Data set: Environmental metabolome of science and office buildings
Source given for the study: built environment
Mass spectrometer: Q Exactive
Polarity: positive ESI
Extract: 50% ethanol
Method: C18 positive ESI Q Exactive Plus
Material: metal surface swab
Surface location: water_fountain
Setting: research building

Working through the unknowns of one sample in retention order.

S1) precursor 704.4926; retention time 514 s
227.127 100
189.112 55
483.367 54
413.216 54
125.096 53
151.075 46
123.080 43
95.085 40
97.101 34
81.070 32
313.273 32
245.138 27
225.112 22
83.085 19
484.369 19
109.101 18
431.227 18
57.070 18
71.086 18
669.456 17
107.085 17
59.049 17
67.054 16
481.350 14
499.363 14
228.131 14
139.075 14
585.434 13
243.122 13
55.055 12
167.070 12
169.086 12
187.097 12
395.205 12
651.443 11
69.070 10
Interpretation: Tentative composition C37H70NO11+.
Peak assignments: m/z 669.456 C37H65O10+; m/z 585.434 C33H61O8+; m/z 499.363 C28H51O7+; m/z 483.367 C28H51O6+; m/z 431.227 C21H35O9+; m/z 313.273 C19H37O3+; m/z 245.138 C12H21O5+; m/z 243.122 C12H19O5+; m/z 227.127 C12H19O4+; m/z 225.112 C12H17O4+; m/z 189.112 C9H17O4+; m/z 187.097 C9H15O4+; m/z 169.086 C9H13O3+; m/z 167.070 C9H11O3+; m/z 151.075 C9H11O2+; m/z 139.075 C8H11O2+; m/z 123.080 C8H11O+; m/z 109.101 C8H13+; m/z 107.085 C8H11+; m/z 97.101 C7H13+; m/z 95.085 C7H11+; m/z 83.085 C6H11+; m/z 81.070 C6H9+; m/z 71.086 C5H11+; m/z 69.070 C5H9+; m/z 67.054 C5H7+; m/z 59.049 C3H7O+; m/z 57.070 C4H9+; m/z 55.055 C4H7+

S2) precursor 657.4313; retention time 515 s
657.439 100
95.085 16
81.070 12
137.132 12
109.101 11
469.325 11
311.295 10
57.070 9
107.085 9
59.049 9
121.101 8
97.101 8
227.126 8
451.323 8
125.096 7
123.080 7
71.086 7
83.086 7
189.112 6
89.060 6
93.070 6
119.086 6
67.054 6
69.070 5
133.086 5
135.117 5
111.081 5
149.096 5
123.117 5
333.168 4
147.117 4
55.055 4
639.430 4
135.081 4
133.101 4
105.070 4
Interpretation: Low-mass fragments fit 149.096 C10H13O+, 147.117 C11H15+, 137.132 C10H17+, 135.117 C10H15+, 135.081 C9H11O+, 133.101 C10H13+, 133.086 C6H13O3+, 123.117 C9H15+, 123.080 C8H11O+, 119.086 C9H11+, 111.081 C7H11O+, 109.101 C8H13+, 107.085 C8H11+, 105.070 C8H9+, 97.101 C7H13+, 95.085 C7H11+, 93.070 C7H9+, 89.060 C4H9O2+, 83.086 C6H11+, 81.070 C6H9+, 71.086 C5H11+, 69.070 C5H9+, 67.054 C5H7+, 59.049 C3H7O+, 57.070 C4H9+, 55.055 C4H7+. Possible markers: 133.086 (polyethylene glycol unit), 89.060 (polyethylene glycol unit). Candidate ion formulas, none certain: C34H61N2O10+ (score 0.47, explains 91%).

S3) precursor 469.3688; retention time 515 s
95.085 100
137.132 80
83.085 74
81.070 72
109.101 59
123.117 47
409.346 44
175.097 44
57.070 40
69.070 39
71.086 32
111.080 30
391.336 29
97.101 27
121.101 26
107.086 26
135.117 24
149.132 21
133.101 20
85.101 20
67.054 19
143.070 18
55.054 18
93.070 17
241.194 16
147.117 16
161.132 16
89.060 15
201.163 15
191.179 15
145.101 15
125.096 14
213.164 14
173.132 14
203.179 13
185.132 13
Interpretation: Ion C31H49O3+, likely [M+H]+ of C31H48O3; structure open. This scan alone may not settle the call.
Peak assignments: m/z 409.346 C29H45O+; m/z 391.336 C29H43+; m/z 241.194 C18H25+; m/z 213.164 C16H21+; m/z 203.179 C15H23+; m/z 201.163 C15H21+; m/z 191.179 C14H23+; m/z 185.132 C14H17+; m/z 173.132 C13H17+; m/z 161.132 C12H17+; m/z 149.132 C11H17+; m/z 147.117 C11H15+; m/z 145.101 C11H13+; m/z 143.070 C7H11O3+; m/z 137.132 C10H17+; m/z 135.117 C10H15+; m/z 133.101 C10H13+; m/z 123.117 C9H15+; m/z 111.080 C7H11O+; m/z 109.101 C8H13+; m/z 107.086 C8H11+; m/z 97.101 C7H13+; m/z 95.085 C7H11+; m/z 93.070 C7H9+; m/z 85.101 C6H13+; m/z 83.085 C6H11+; m/z 81.070 C6H9+; m/z 71.086 C5H11+; m/z 69.070 C5H9+; m/z 67.054 C5H7+; m/z 57.070 C4H9+; m/z 55.054 C4H7+
Ranked candidates for C31H48O3 [M+H]+: COC(=O)C12CCC(C)(C)CC1=C1CCC3C4(C)CCC(=O)C(C)(C)C4CCC3(C)C1(C)CC2 0.27; Ursonic acid methyl ester, COC(=O)C12CCC(C)C(C)C1C1=CCC3C4(C)CCC(=O)C(C)(C)C4CCC3(C)C1(C)CC2 0.12; methyl betulonate, C=C(C)C1CCC2(C(=O)OC)CCC3(C)C(CCC4C5(C)CCC(=O)C(C)(C)C5CCC43C)C12 0.08; not listed 0.53

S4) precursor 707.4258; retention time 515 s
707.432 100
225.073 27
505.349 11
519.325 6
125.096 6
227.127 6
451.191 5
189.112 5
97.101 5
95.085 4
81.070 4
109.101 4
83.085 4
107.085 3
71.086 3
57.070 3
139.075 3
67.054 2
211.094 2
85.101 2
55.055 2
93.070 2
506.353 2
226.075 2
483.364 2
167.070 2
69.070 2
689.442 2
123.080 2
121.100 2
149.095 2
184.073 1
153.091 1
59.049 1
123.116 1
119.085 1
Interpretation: Low-mass fragments fit 109.101 C8H13+, 107.085 C8H11+, 97.101 C7H13+, 95.085 C7H11+, 93.070 C7H9+, 85.101 C6H13+, 83.085 C6H11+, 81.070 C6H9+, 71.086 C5H11+, 69.070 C5H9+, 67.054 C5H7+, 59.049 C3H7O+, 57.070 C4H9+, 55.055 C4H7+.

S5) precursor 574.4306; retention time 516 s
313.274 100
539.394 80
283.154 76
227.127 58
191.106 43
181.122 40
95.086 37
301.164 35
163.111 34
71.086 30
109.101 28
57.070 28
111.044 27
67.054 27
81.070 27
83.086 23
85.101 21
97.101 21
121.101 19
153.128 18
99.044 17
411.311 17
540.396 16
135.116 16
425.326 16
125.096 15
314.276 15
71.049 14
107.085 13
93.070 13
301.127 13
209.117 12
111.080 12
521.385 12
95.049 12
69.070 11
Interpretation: Tentative composition C31H60NO8+.
Peak assignments: m/z 539.394 C31H55O7+; m/z 521.385 C31H53O6+; m/z 425.326 C25H45O5+; m/z 411.311 C24H43O5+; m/z 313.274 C19H37O3+; m/z 301.164 C15H25O6+; m/z 301.127 C14H21O7+; m/z 283.154 C15H23O5+; m/z 227.127 C12H19O4+; m/z 209.117 C12H17O3+; m/z 191.106 C12H15O2+; m/z 181.122 C11H17O2+; m/z 163.111 C11H15O+; m/z 153.128 C10H17O+; m/z 135.116 C10H15+; m/z 111.080 C7H11O+; m/z 111.044 C6H7O2+; m/z 109.101 C8H13+; m/z 107.085 C8H11+; m/z 99.044 C5H7O2+; m/z 97.101 C7H13+; m/z 95.086 C7H11+; m/z 95.049 C6H7O+; m/z 93.070 C7H9+; m/z 85.101 C6H13+; m/z 83.086 C6H11+; m/z 81.070 C6H9+; m/z 71.086 C5H11+; m/z 71.049 C4H7O+; m/z 69.070 C5H9+; m/z 67.054 C5H7+; m/z 57.070 C4H9+

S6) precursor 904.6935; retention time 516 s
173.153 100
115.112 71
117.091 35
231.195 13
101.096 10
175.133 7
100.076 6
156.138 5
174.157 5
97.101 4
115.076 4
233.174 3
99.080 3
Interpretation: Tentative composition C46H98NO15+. Likely class: Organooxygen compounds.
Peak assignments: m/z 231.195 C13H27O3+; m/z 175.133 C9H19O3+; m/z 173.153 C10H21O2+; m/z 156.138 C9H18NO+; m/z 117.091 C6H13O2+; m/z 115.112 C7H15O+; m/z 101.096 C6H13O+; m/z 97.101 C7H13+
Ranked candidates for C46H94O15 [M+NH4]+: CCCCOCC(C)OCC(C)OCC(C)OCC(C)OCC(C)OCC(C)OCC(C)OCC(C)OCC(C)OCC(C)OCC(C)OCC(C)OCC(C)OCC(C)O 0.43; CCCCOC(C)COC(C)COC(C)COC(C)COC(C)COC(C)COC(C)COC(C)COC(C)COC(C)COC(C)COC(C)COC(C)COC(C)CO 0.09; not listed 0.48

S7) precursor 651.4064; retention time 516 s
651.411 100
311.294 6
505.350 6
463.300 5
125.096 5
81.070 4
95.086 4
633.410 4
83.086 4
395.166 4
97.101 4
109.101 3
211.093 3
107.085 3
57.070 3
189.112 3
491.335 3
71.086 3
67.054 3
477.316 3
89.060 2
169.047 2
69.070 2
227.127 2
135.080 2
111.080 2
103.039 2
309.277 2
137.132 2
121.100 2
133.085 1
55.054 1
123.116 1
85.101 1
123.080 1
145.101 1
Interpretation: Tentative composition C34H60NaO10+. This scan alone may not settle the call.
Peak assignments: m/z 651.411 precursor; m/z 505.350 C28H50NaO6+; m/z 311.294 C20H39O2+; m/z 309.277 C18H38NaO2+; m/z 227.127 C12H19O4+; m/z 189.112 C9H17O4+; m/z 169.047 C6H10NaO4+; m/z 145.101 C11H13+; m/z 137.132 C10H17+; m/z 135.080 C9H11O+; m/z 123.116 C9H15+; m/z 123.080 C8H11O+; m/z 111.080 C7H11O+; m/z 109.101 C8H13+; m/z 107.085 C8H11+; m/z 103.039 C4H7O3+; m/z 97.101 C7H13+; m/z 95.086 C7H11+; m/z 85.101 C6H13+; m/z 83.086 C6H11+; m/z 81.070 C6H9+; m/z 71.086 C5H11+; m/z 69.070 C5H9+; m/z 67.054 C5H7+; m/z 57.070 C4H9+; m/z 55.054 C4H7+

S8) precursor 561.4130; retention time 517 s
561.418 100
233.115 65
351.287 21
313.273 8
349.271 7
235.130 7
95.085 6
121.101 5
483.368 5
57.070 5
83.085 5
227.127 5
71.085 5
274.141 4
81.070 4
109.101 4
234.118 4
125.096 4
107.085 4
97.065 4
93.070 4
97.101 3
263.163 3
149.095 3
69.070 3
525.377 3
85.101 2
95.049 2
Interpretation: Low-mass fragments fit 109.101 C8H13+, 107.085 C8H11+, 97.101 C7H13+, 97.065 C6H9O+, 95.085 C7H11+, 93.070 C7H9+, 83.085 C6H11+, 81.070 C6H9+, 71.085 C5H11+, 57.070 C4H9+.

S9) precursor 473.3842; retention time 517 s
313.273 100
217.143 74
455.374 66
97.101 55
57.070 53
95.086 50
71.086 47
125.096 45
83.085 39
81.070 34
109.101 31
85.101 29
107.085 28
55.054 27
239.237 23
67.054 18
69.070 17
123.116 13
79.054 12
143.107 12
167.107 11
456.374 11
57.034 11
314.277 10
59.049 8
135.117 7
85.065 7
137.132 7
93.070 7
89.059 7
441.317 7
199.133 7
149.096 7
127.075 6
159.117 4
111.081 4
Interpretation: Tentative composition C27H53O6+.
Peak assignments: m/z 455.374 C27H51O5+; m/z 313.273 C19H37O3+; m/z 239.237 C16H31O+; m/z 217.143 C11H21O4+; m/z 199.133 C11H19O3+; m/z 167.107 C10H15O2+; m/z 149.096 C10H13O+; m/z 143.107 C8H15O2+; m/z 137.132 C10H17+; m/z 135.117 C10H15+; m/z 127.075 C7H11O2+; m/z 123.116 C9H15+; m/z 109.101 C8H13+; m/z 107.085 C8H11+; m/z 97.101 C7H13+; m/z 95.086 C7H11+; m/z 93.070 C7H9+; m/z 85.101 C6H13+; m/z 85.065 C5H9O+; m/z 83.085 C6H11+; m/z 81.070 C6H9+; m/z 79.054 C6H7+; m/z 71.086 C5H11+; m/z 69.070 C5H9+; m/z 67.054 C5H7+; m/z 59.049 C3H7O+; m/z 57.070 C4H9+; m/z 57.034 C3H5O+; m/z 55.054 C4H7+

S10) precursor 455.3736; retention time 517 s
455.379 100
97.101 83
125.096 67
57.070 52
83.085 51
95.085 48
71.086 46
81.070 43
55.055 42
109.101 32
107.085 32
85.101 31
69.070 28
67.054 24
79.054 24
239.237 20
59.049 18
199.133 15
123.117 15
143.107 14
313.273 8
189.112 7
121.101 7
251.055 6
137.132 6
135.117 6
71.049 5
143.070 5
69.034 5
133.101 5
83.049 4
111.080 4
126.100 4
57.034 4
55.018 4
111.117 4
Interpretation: Candidate ion formulas, none certain: C27H51O5+ (score 0.77, explains 100%); C28H47N4O+ (score 0.19, explains 91%). The first would be C27H50O5 as [M+H]+. If C27H51O5+: fragments: 313.273 C19H37O3+, 239.237 C16H31O+, 199.133 C11H19O3+, 189.112 C9H17O4+, 143.107 C8H15O2+, 143.070 C7H11O3+, 137.132 C10H17+, 135.117 C10H15+, 133.101 C10H13+, 123.117 C9H15+, 111.117 C8H15+, 111.080 C7H11O+, 109.101 C8H13+, 107.085 C8H11+, 97.101 C7H13+, 95.085 C7H11+, 85.101 C6H13+, 83.085 C6H11+, 83.049 C5H7O+, 81.070 C6H9+, 79.054 C6H7+, 71.086 C5H11+, 71.049 C4H7O+, 69.070 C5H9+, 69.034 C4H5O+, 67.054 C5H7+, 59.049 C3H7O+, 57.070 C4H9+, 57.034 C3H5O+, 55.055 C4H7+, 55.018 C3H3O+.

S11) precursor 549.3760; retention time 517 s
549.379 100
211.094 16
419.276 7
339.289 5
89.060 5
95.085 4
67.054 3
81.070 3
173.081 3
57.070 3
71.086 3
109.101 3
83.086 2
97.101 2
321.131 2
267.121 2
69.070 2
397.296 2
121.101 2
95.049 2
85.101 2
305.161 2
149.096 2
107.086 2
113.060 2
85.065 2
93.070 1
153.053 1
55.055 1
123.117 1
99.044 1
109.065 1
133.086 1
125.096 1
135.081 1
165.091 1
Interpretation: Tentative composition C30H54NaO7+.
Peak assignments: m/z 549.379 precursor; m/z 419.276 C23H40NaO5+; m/z 339.289 C21H39O3+; m/z 321.131 C15H22NaO6+; m/z 267.121 C12H20NaO5+; m/z 211.094 C9H16NaO4+; m/z 173.081 C8H13O4+; m/z 165.091 C10H13O2+; m/z 153.053 C6H10NaO3+; m/z 149.096 C10H13O+; m/z 135.081 C9H11O+; m/z 123.117 C9H15+; m/z 113.060 C6H9O2+; m/z 109.101 C8H13+; m/z 109.065 C7H9O+; m/z 107.086 C8H11+; m/z 99.044 C5H7O2+; m/z 97.101 C7H13+; m/z 95.085 C7H11+; m/z 95.049 C6H7O+; m/z 93.070 C7H9+; m/z 85.101 C6H13+; m/z 85.065 C5H9O+; m/z 83.086 C6H11+; m/z 81.070 C6H9+; m/z 71.086 C5H11+; m/z 69.070 C5H9+; m/z 67.054 C5H7+; m/z 57.070 C4H9+; m/z 55.055 C4H7+

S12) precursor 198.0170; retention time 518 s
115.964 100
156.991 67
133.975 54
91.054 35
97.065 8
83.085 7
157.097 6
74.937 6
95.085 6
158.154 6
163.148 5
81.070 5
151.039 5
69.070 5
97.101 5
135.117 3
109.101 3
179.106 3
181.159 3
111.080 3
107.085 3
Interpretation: No annotation.

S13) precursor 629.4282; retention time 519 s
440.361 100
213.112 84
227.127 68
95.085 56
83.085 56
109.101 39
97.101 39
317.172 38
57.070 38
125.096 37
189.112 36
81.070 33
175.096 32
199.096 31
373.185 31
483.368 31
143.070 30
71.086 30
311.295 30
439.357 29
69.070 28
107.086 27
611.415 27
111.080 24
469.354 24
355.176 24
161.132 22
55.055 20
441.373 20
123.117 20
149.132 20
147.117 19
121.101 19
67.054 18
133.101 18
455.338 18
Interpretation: Candidate ion formulas, none certain: C33H62N2O7P+ (score 0.85, explains 96%); C35H57N4O6+ (score 0.08, explains 95%). The first would be C33H61N2O7P as [M+H]+. If C33H62N2O7P+: assigned ions: 469.354 C26H50N2O3P+, 441.373 C30H49O2+, 439.357 C30H47O2+, 317.172 C12H30O7P+, 311.295 C20H39O2+, 227.127 C12H19O4+, 213.112 C11H17O4+, 199.096 C10H15O4+, 189.112 C9H17O4+, 175.096 C8H15O4+, 161.132 C12H17+, 149.132 C11H17+, 147.117 C11H15+, 143.070 C7H11O3+, 133.101 C10H13+, 123.117 C9H15+, 111.080 C7H11O+, 109.101 C8H13+, 107.086 C8H11+, 97.101 C7H13+, 95.085 C7H11+, 83.085 C6H11+, 81.070 C6H9+, 71.086 C5H11+, 69.070 C5H9+, 67.054 C5H7+, 57.070 C4H9+, 55.055 C4H7+.

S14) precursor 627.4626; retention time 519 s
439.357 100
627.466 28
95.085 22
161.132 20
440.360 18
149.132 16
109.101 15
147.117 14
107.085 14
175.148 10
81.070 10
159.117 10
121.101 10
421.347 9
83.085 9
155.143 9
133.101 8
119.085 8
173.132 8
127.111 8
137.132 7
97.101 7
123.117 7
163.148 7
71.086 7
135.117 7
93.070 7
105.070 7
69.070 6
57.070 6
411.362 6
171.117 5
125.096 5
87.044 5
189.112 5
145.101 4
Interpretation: Ion C39H63O6+, likely [M+H]+ of C39H62O6; structure open. This scan alone may not settle the call.
Peak assignments: m/z 627.466 precursor; m/z 439.357 C30H47O2+; m/z 421.347 C30H45O+; m/z 411.362 C29H47O+; m/z 189.112 C9H17O4+; m/z 175.148 C13H19+; m/z 173.132 C13H17+; m/z 171.117 C13H15+; m/z 163.148 C12H19+; m/z 161.132 C12H17+; m/z 159.117 C12H15+; m/z 155.143 C10H19O+; m/z 149.132 C11H17+; m/z 147.117 C11H15+; m/z 145.101 C11H13+; m/z 137.132 C10H17+; m/z 135.117 C10H15+; m/z 133.101 C10H13+; m/z 127.111 C8H15O+; m/z 123.117 C9H15+; m/z 119.085 C9H11+; m/z 109.101 C8H13+; m/z 107.085 C8H11+; m/z 105.070 C8H9+; m/z 97.101 C7H13+; m/z 95.085 C7H11+; m/z 93.070 C7H9+; m/z 87.044 C4H7O2+; m/z 83.085 C6H11+; m/z 81.070 C6H9+; m/z 71.086 C5H11+; m/z 69.070 C5H9+; m/z 57.070 C4H9+
Ranked candidates for C39H62O6 [M+H]+: C=C(C)C1CCC2(C(=O)OCC)CCC3(C)C(CCC4C5(C)CCC(OC(=O)CC(C)(C)CC(=O)O)C(C)(C)C5CCC43C)C12 0.06; C=C(C)C1CCC2(C(=O)OCCC)CCC3(C)C(CCC4C5(C)CCC(OC(=O)CC(C)(C)C(=O)O)C(C)(C)C5CCC43C)C12 0.05; CC1(C)CCC2(C(=O)O)CCC3(C)C(=CCC4C5(C)CCC(OC(=O)CCCCCCCC(=O)O)C(C)(C)C5CCC43C)C2C1 (in silico) 0.03; not listed 0.86

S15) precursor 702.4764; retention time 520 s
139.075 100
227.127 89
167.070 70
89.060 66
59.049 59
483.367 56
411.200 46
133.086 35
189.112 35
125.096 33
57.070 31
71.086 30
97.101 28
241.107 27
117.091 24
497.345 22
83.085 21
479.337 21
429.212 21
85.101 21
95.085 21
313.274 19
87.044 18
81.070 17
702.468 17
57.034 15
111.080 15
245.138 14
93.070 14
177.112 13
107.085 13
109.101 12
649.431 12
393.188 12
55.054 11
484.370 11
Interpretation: Tentative composition C37H68NO11+.
Peak assignments: m/z 649.431 C37H61O9+; m/z 497.345 C28H49O7+; m/z 483.367 C28H51O6+; m/z 479.337 C28H47O6+; m/z 429.212 C21H33O9+; m/z 313.274 C19H37O3+; m/z 245.138 C12H21O5+; m/z 241.107 C12H17O5+; m/z 227.127 C12H19O4+; m/z 189.112 C9H17O4+; m/z 167.070 C9H11O3+; m/z 139.075 C8H11O2+; m/z 117.091 C6H13O2+; m/z 111.080 C7H11O+; m/z 109.101 C8H13+; m/z 107.085 C8H11+; m/z 97.101 C7H13+; m/z 95.085 C7H11+; m/z 93.070 C7H9+; m/z 87.044 C4H7O2+; m/z 85.101 C6H13+; m/z 83.085 C6H11+; m/z 81.070 C6H9+; m/z 71.086 C5H11+; m/z 59.049 C3H7O+; m/z 57.070 C4H9+; m/z 57.034 C3H5O+; m/z 55.054 C4H7+
